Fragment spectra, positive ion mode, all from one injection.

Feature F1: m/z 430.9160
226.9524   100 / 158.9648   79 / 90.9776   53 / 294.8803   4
Reads as inorganic or metal-containing ion. Estimated probability 0.80. Elutes at 1238 s. Energy setting: 25.

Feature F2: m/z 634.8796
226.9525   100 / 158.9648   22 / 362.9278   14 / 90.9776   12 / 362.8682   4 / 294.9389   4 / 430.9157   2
Reads as inorganic or metal-containing ion. Estimated probability 0.80. Elutes at 1239 s. Energy setting: 25.

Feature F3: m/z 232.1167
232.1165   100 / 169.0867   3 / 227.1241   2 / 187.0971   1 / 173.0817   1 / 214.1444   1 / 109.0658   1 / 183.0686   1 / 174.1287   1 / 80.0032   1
Tentative composition C8H19NNaO5+. This ion alone may not settle the call. Elutes at 1239 s. Energy setting: 25.

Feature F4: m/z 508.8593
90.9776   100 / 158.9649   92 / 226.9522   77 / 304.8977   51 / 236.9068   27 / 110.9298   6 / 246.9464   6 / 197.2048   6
Reads as inorganic or metal-containing ion. Estimated probability 0.80. Elutes at 1239 s. Energy setting: 25.

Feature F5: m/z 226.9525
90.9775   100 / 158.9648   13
Reads as salt cluster ion (C3HO4F3Na3+). Estimated probability 0.97. Elutes at 1240 s. Energy setting: 25.

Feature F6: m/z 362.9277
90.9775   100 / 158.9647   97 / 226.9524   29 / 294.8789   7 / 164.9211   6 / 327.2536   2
Reads as salt cluster ion (C5H5O10Na6+). Estimated probability 0.94. Elutes at 1240 s. Energy setting: 25.

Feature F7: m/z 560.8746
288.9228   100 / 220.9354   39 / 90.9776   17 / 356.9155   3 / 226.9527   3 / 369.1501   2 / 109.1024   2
Reads as inorganic or metal-containing ion. Estimated probability 0.80. Elutes at 1241 s. Energy setting: 25.

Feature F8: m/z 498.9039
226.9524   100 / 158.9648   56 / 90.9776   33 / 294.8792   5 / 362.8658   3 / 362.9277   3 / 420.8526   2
Reads as salt cluster ion (C7H3O10F6Na6+). Estimated probability 0.96. Elutes at 1241 s. Energy setting: 25.

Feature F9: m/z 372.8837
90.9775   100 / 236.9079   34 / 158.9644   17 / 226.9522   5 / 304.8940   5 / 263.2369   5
Reads as inorganic or metal-containing ion. Estimated probability 0.80. Elutes at 1242 s. Energy setting: 25.

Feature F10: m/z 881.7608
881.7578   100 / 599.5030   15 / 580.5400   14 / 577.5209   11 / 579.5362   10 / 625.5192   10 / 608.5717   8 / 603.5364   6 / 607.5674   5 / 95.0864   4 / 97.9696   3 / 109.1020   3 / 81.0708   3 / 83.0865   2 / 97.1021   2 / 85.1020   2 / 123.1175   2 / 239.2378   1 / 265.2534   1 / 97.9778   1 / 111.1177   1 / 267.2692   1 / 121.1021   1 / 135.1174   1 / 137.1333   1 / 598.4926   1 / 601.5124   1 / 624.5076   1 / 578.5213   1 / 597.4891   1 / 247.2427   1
Fragments with one fitting formula: 135.1174 C10H15+, 123.1175 C9H15+, 121.1021 C9H13+, 111.1177 C8H15+, 109.1020 C8H13+, 97.1021 C7H13+, 95.0864 C7H11+, 85.1020 C6H13+, 83.0865 C6H11+, 81.0708 C6H9+. No confident formula. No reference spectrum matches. Elutes at 1244 s. Energy setting: 25.

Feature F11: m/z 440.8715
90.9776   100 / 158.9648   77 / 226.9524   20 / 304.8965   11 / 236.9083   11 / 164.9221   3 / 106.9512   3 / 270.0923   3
Reads as inorganic or metal-containing ion. Estimated probability 0.80. Elutes at 1244 s. Energy setting: 25.

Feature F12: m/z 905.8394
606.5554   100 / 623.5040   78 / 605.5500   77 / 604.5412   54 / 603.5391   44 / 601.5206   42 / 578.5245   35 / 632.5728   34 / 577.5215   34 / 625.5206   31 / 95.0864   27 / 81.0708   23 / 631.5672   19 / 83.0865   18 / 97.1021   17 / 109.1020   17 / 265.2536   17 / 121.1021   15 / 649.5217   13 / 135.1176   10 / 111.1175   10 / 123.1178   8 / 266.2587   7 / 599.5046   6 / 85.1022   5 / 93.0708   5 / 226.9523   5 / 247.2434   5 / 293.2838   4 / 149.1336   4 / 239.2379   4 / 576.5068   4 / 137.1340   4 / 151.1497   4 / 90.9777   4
Ion formula C57H110NO6+; adduct and structure open. What was isolated is the M+1 isotope of that ion. Elutes at 1245 s. Energy setting: 25.

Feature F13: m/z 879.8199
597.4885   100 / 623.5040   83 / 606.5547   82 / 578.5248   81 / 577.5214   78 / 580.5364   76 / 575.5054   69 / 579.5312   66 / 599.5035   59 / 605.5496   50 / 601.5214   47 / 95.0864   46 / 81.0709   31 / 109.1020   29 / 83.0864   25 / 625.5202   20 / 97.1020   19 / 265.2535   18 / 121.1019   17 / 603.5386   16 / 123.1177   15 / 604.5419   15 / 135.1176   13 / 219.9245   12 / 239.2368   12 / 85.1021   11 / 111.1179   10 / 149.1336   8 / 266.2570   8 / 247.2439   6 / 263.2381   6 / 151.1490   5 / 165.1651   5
Tentative composition C54H107N2O6+. This ion alone may not settle the call. Estimated probability 0.65. The spectrum may be mixed. Elutes at 1246 s. Energy setting: 25.
Assigned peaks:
- 625.5202: C36H69N2O6+
- 605.5496: C34H73N2O6+
- 601.5214: C34H69N2O6+
- 599.5035: C34H67N2O6+
- 597.4885: C34H65N2O6+
- 580.5364: C36H70NO4+
- 575.5054: C32H67N2O6+
- 263.2381: C18H31O+
- 247.2439: C18H31+
- 165.1651: C12H21+
- 151.1490: C11H19+
- 149.1336: C11H17+
- 135.1176: C10H15+
- 123.1177: C9H15+
- 121.1019: C9H13+
- 111.1179: C8H15+
- 109.1020: C8H13+
- 97.1020: C7H13+
- 95.0864: C7H11+
- 85.1021: C6H13+
- 83.0864: C6H11+
- 81.0709: C6H9+

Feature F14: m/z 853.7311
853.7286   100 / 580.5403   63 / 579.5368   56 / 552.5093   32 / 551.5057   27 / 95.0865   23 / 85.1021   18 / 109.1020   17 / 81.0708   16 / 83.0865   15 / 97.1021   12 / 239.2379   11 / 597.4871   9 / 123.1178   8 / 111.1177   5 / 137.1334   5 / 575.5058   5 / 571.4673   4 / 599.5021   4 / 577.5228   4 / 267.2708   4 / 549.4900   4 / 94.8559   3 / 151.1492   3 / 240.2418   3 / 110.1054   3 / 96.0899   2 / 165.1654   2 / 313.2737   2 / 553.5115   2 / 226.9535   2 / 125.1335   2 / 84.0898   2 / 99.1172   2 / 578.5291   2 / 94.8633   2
Tentative composition C53H98NaO6+. Likely class: Glycerolipids. Estimated probability 0.73. The spectrum may be mixed. Elutes at 1246 s. Energy setting: 25.
Assigned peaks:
- 853.7286: C53H98NaO6+ precursor
- 579.5368: C35H72NaO4+
- 267.2708: C18H35O+
- 239.2379: C16H31O+
- 151.1492: C11H19+
- 137.1334: C10H17+
- 123.1178: C9H15+
- 111.1177: C8H15+
- 109.1020: C8H13+
- 97.1021: C7H13+
- 95.0865: C7H11+
- 85.1021: C6H13+
- 83.0865: C6H11+
- 81.0708: C6H9+

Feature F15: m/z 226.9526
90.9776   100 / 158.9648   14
Reads as salt cluster ion (C3HO4F3Na3+). Estimated probability 0.97. Elutes at 1246 s. Energy setting: 25.

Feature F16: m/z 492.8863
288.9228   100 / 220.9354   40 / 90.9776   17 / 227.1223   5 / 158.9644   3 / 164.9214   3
Reads as inorganic or metal-containing ion. Estimated probability 0.80. Elutes at 1247 s. Energy setting: 25.

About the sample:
Species: Mus musculus
Acquired on: Thermo Q Exactive Plus Orbitrap
Study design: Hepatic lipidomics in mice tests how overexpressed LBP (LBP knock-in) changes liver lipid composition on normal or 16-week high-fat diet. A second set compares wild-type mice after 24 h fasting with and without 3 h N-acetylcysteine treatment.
Run details: time: 16 weeks; genotype: LBP overexpression knock-in (LBP KI/KI); method: positive mode, reversed phase C18; material: liver; treatment: high-fat diet
Study: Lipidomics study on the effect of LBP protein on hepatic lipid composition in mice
